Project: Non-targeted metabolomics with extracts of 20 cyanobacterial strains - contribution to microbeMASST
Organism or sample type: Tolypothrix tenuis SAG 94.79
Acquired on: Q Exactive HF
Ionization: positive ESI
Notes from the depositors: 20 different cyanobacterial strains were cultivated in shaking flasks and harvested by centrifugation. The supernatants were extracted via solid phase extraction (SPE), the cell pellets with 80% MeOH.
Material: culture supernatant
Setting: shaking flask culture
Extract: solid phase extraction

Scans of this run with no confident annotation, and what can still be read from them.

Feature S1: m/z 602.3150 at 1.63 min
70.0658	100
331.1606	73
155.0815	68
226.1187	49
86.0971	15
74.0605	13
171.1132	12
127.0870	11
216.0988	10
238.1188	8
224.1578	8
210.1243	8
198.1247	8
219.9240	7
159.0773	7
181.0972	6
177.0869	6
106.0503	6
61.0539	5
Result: Small ions: 171.1132 C8H15N2O2+, 155.0815 C7H11N2O2+, 127.0870 C6H11N2O+, 106.0503 C3H8NO3+, 74.0605 C3H8NO+. Formula: undetermined. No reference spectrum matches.

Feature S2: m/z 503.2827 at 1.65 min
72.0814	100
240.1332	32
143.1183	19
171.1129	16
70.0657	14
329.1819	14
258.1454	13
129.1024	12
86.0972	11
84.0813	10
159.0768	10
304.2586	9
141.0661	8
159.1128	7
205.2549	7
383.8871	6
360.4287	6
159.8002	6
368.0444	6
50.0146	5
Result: Small ions: 171.1129 C8H15N2O2+, 159.1128 C7H15N2O2+, 159.0768 C6H11N2O3+, 143.1183 C7H15N2O+, 141.0661 C6H9N2O2+, 129.1024 C6H13N2O+, 84.0813 C5H10N+, 70.0657 C4H8N+. Formula: undetermined. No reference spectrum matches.

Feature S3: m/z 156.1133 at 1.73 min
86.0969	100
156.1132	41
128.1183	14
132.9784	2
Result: Ion C7H14N3O+, likely [M+H]+ of C7H13N3O; structure open.
Peaks: 86.0969: C5H12N+ (C2H2N2O lost); 128.1183: C6H14N3+ (CO lost); 156.1132: C7H14N3O+ precursor

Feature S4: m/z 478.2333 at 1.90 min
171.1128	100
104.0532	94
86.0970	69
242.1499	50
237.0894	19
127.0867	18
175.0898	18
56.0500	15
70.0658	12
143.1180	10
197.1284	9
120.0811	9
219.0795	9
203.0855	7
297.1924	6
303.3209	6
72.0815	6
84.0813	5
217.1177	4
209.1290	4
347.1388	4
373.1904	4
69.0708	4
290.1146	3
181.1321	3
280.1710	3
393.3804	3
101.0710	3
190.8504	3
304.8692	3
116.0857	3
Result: Small ions: 171.1128 C8H15N2O2+, 143.1180 C7H15N2O+, 127.0867 C6H11N2O+, 120.0811 C8H10N+, 86.0970 C5H12N+, 56.0500 C3H6N+. Commonly read as 86.0970 (leucine or isoleucine immonium), though other structures fit. Formula: undetermined. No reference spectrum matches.

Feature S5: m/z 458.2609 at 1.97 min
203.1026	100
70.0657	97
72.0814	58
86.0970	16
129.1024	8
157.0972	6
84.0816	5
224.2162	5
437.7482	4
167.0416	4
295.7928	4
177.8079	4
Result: Tentatively CC(C)CC(NC(=O)C(C)NC(=O)C1CCCN1C(=O)C(N)CO)C(=O)NC(C)C(=O)O or a related isomer (C20H35N5O7, [M+H]+).
Peaks: 70.0657: C4H8N+; 72.0814: C4H10N+; 84.0816: C5H10N+; 86.0970: C5H12N+; 129.1024: C6H13N2O+; 157.0972: C7H13N2O2+; 203.1026: C8H15N2O4+

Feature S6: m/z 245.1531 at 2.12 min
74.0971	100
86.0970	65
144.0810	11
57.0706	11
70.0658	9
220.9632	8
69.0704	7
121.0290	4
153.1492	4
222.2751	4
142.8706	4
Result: Small ions: 86.0970 C5H12N+, 69.0704 C5H9+. Commonly read as 86.0970 (leucine or isoleucine immonium), though other structures fit. Formula: undetermined. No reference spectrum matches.

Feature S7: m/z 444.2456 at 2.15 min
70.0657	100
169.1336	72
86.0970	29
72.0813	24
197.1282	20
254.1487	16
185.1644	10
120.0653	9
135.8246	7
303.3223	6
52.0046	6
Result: Tentative composition C19H34N5O7+. This spectrum alone may not be enough to confirm it.
Peaks: 70.0657: C4H8N+; 72.0813: C4H10N+; 86.0970: C5H12N+; 120.0653: C4H10NO3+; 169.1336: C9H17N2O+; 185.1644: C10H21N2O+; 197.1282: C10H17N2O2+

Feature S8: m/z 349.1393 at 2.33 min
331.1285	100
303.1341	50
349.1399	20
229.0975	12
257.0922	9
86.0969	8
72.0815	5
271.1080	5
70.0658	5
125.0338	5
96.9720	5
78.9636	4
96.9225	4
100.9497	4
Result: Ion C17H21N2O6+, likely [M+H]+ of C17H20N2O6; structure open.

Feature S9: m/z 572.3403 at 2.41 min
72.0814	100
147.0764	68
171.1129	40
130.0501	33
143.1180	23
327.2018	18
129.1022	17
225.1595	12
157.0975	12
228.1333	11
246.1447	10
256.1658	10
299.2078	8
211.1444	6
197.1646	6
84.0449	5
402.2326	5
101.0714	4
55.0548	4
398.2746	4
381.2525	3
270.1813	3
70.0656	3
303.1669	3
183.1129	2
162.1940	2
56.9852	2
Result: Small ions: 171.1129 C8H15N2O2+, 157.0975 C7H13N2O2+, 147.0764 C5H11N2O3+, 143.1180 C7H15N2O+, 130.0501 C5H8NO3+, 129.1022 C6H13N2O+, 84.0449 C4H6NO+, 72.0814 C4H10N+. Formula: undetermined. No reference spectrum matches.

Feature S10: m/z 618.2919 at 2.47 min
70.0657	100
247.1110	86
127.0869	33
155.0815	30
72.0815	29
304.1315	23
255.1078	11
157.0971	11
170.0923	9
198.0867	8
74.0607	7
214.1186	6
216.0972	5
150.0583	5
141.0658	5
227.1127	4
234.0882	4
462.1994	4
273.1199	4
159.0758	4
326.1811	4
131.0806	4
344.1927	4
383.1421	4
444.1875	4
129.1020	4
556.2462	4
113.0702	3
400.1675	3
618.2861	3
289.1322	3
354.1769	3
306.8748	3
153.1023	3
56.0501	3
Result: Small ions: 170.0923 C7H12N3O2+, 157.0971 C7H13N2O2+, 155.0815 C7H11N2O2+, 141.0658 C6H9N2O2+, 127.0869 C6H11N2O+, 70.0657 C4H8N+. Commonly read as 70.0657 (proline immonium), though other structures fit. Formula: undetermined. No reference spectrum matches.

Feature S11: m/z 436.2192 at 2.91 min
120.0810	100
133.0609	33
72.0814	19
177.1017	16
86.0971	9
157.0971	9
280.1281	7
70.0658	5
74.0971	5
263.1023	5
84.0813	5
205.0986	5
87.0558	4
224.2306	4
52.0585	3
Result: Ion C20H30N5O6+, likely [M+H]+ of C20H29N5O6; structure open.
Peaks: 70.0658: C4H8N+; 72.0814: C4H10N+; 74.0971: C4H12N+; 84.0813: C5H10N+; 86.0971: C5H12N+; 120.0810: C8H10N+; 133.0609: C4H9N2O3+; 157.0971: C7H13N2O2+; 177.1017: C10H13N2O+; 205.0986: C11H13N2O2+

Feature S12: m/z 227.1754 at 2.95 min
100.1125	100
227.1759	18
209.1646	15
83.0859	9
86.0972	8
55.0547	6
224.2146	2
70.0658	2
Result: Tentatively 1,8-diazacyclotetradecane-2,7-dione, O=C1CCCCC(=O)NCCCCCCN1 (C12H22N2O2, [M+H]+).
Possible structures for C12H22N2O2 [M+H]+ (probability): 1,8-diazacyclotetradecane-2,7-dione, O=C1CCCCC(=O)NCCCCCCN1, p=63%; something else, p=37%
Peaks: 55.0547: C4H7+ (C8H16N2O2 lost); 83.0859: C6H11+ (C6H12N2O2 lost); 86.0972: C5H12N+ (C7H11NO2 lost); 100.1125: C6H14N+ (C6H9NO2 lost); 209.1646: C12H21N2O+ (H2O lost); 227.1759: C12H23N2O2+ precursor

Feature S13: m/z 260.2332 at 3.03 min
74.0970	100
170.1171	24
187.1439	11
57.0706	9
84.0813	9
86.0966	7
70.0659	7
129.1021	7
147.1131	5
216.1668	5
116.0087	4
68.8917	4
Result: Small ions: 147.1131 C6H15N2O2+, 129.1021 C6H13N2O+, 86.0966 C5H12N+, 84.0813 C5H10N+, 74.0970 C4H12N+. Ranked ion formulas (unconfirmed): C13H30N3O2+, score 0.26. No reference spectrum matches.

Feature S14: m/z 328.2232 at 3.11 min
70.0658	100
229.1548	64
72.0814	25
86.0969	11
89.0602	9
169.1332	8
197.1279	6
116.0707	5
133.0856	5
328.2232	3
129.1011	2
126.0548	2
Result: Tentatively Diprotin B, CC(C)CC(NC(=O)C1CCCN1C(=O)C(N)C(C)C)C(=O)O or a related isomer (C16H29N3O4, [M+H]+). Class: Carboxylic acids and derivatives.
Possible structures for C16H29N3O4 [M+H]+ (probability): Diprotin B, CC(C)CC(NC(=O)C1CCCN1C(=O)C(N)C(C)C)C(=O)O, p=30%; CCC(C)C(NC(=O)C1CCCN1C(=O)C(N)C(C)C)C(=O)O, p=11%; something else, p=59%
Peaks: 70.0658: C4H8N+; 72.0814: C4H10N+; 86.0969: C5H12N+; 116.0707: C5H10NO2+; 169.1332: C9H17N2O+ (C7H13NO3 lost); 229.1548: C11H21N2O3+ (C5H9NO lost); 328.2232: C16H30N3O4+ precursor

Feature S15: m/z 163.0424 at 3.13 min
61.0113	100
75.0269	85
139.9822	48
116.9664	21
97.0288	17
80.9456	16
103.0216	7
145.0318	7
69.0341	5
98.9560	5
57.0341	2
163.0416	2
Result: Tentatively 5-methylsulfanyl-3-oxopentanoic acid, CSCCC(=O)CC(=O)O (C6H10O3S, [M+H]+).
Possible structures for C6H10O3S [M+H]+ (probability): 5-methylsulfanyl-3-oxopentanoic acid, CSCCC(=O)CC(=O)O, p=54%; something else, p=46%
Peaks: 61.0113: C2H5S+ (C4H6O3 lost); 69.0341: C4H5O+ (C2H6O2S lost); 75.0269: C3H7S+ (C3H4O3 lost); 97.0288: C5H5O2+ (CH6OS lost); 103.0216: C4H7OS+ (C2H4O2 lost); 145.0318: C6H9O2S+ (H2O lost); 163.0416: C6H11O3S+ precursor

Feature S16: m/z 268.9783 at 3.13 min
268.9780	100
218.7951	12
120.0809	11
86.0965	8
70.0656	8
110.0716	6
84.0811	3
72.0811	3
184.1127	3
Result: Formula: undetermined. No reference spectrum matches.
